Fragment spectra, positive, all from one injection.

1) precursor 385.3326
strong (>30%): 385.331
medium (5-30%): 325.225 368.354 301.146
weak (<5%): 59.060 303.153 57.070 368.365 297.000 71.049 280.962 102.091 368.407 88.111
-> Small ions: 88.111 C5H14N+, 59.060 C2H7N2+, 57.070 C4H9+. Eluted at 3.5 min.

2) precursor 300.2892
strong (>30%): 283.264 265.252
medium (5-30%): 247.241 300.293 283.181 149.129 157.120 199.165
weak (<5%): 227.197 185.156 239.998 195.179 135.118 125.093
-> Ion formula C18H38NO2+; adduct and structure open. This scan alone may not settle the call. Confidence 0.96. Eluted at 3.1 min.

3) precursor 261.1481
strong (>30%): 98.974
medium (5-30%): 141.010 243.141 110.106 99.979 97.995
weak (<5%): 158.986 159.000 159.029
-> Ranked ion formulas (unconfirmed): C11H22ClN4O+ (score 0.09, explains 41%). Eluted at 3.4 min.

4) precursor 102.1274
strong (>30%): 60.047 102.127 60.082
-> Ion formula probably C6H16N+. Eluted at 3.2 min.

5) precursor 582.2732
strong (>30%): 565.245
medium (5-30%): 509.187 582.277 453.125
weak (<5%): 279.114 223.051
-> Ion formula probably C29H46NO7P2+. Confidence 0.59. Eluted at 3.5 min.

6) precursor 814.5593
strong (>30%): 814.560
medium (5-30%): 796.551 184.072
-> Ion C44H81NO10P+, likely [M+H]+ of C44H80NO10P; structure open. Class: Glycerophospholipids. Confidence 0.95. Eluted at 3.9 min.

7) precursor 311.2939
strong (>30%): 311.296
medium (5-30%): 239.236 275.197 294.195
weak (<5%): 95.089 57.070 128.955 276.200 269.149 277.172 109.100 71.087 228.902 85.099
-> Ion formula probably C20H39O2+. Eluted at 3.9 min.

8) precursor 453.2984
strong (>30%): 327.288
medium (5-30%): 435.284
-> Ion C22H46O7P+, likely [M+H]+ of C22H45O7P; structure open. Confidence 0.82. Eluted at 3.3 min.
Possible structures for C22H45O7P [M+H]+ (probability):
  CCCCCCCCCCCCCCCCC(=O)OCC(O)COP(=O)(OC)OC (in silico): 0.15
  none of these: 0.85

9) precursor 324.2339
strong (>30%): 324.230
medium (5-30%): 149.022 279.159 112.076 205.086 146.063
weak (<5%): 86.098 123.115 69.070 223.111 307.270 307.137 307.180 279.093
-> Small ions: 69.070 C5H9+. Eluted at 3.6 min.

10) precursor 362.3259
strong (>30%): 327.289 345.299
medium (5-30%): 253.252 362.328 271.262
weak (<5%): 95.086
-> Likely the lipid MG 17:0 (C20H40O4, [M+NH4]+). Confidence 0.83. Eluted at 3.3 min.

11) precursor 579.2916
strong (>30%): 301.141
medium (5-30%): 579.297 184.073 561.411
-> Ion formula probably C32H44NaO8+. This scan alone may not settle the call. Confidence 0.87. Eluted at 3.4 min.

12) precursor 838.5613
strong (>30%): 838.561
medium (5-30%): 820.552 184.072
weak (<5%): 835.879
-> Ion C46H81NO10P+, likely [M+H]+ of C46H80NO10P; structure open. Class: Glycerophospholipids. Confidence 0.80. Eluted at 3.6 min.

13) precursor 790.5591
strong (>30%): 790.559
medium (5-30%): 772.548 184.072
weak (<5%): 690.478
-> Ion C42H81NO10P+, likely [M+H]+ of C42H80NO10P; structure open. Class: Glycerophospholipids. Confidence 0.73. Eluted at 3.6 min.

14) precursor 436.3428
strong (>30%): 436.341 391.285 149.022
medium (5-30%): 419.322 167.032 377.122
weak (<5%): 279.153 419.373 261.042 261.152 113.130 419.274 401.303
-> Ion C26H46NO4+, likely [M+NH4]+ of C26H42O4; structure open. This scan alone may not settle the call. Confidence 0.88. Eluted at 3.5 min.

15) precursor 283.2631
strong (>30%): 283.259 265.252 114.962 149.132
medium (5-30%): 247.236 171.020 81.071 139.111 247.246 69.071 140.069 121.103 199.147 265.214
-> Ion formula C18H35O2+; adduct and structure open. Eluted at 3.1 min.

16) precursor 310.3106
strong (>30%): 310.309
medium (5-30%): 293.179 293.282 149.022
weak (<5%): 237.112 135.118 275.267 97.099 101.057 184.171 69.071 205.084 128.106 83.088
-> Ion formula probably C20H40NO+. Eluted at 3.7 min.

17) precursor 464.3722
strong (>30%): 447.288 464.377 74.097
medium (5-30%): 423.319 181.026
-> Ion formula probably C28H50NO4+. This scan alone may not settle the call. Eluted at 3.7 min.

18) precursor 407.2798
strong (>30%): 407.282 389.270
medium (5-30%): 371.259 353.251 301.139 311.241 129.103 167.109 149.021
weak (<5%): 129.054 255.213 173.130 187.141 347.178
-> Neutral losses: 2 H2O to 371.259. Small ions: 129.103 C6H13N2O+. Eluted at 3.8 min.

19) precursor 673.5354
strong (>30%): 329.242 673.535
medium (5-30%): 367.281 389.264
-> Ranked ion formulas (unconfirmed): C37H73N2O8+ (score 0.09, explains 100%). Eluted at 3.2 min.

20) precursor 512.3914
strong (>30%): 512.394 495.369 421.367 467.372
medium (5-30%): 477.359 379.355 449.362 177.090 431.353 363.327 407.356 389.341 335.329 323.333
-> Ion formula probably C29H54NO6+. This scan alone may not settle the call. Confidence 0.52. Eluted at 3.8 min.

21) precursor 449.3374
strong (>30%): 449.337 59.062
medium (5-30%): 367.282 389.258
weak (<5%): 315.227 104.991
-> Ion formula probably C26H45N2O4+. This ion alone may not settle the call. Eluted at 3.2 min.

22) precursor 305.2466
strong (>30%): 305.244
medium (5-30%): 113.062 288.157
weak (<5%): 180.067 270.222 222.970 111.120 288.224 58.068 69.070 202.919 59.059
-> Small ions: 69.070 C5H9+, 59.059 C2H7N2+. Eluted at 3.1 min.

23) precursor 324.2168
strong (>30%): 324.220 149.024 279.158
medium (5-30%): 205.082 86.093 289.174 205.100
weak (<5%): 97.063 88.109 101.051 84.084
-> Ion formula probably C18H30NO4+. This scan alone may not settle the call. Confidence 0.88. Eluted at 3.4 min.

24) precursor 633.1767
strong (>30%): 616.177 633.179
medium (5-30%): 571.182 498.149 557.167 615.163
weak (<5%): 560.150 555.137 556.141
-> Ranked ion formulas (unconfirmed): C28H34NaO15+ (score 0.11, explains 84%). Eluted at 3.1 min.

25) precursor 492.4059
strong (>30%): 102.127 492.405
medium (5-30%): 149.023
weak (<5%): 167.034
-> Ion formula probably C30H54NO4+. Confidence 0.81. Eluted at 3.4 min.

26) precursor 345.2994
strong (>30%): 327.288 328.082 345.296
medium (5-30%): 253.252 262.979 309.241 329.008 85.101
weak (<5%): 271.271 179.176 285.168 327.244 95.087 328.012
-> Tentatively the lipid MG 17:0 (C20H40O4, [M+H]+). Confidence 0.52. Eluted at 3.3 min.

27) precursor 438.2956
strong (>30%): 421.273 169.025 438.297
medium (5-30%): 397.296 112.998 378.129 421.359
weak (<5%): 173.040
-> Ranked ion formulas (unconfirmed): C21H45NO6P+ (score 0.12, explains 67%). Eluted at 3.4 min.

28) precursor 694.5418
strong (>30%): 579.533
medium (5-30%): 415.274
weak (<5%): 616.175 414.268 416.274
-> Ion formula C37H77NO8P+; adduct and structure open. Eluted at 3.1 min.

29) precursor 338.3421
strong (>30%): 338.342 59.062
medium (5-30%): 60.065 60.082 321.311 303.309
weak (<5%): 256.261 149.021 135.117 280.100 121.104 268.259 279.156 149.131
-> Ion formula C22H44NO+; adduct and structure open. This scan alone may not settle the call. Eluted at 3.5 min.

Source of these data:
Species: Mus musculus
Run details: time: 24 weeks of age; material: plasma; treatment: control diet; strain: C57BL/6
Data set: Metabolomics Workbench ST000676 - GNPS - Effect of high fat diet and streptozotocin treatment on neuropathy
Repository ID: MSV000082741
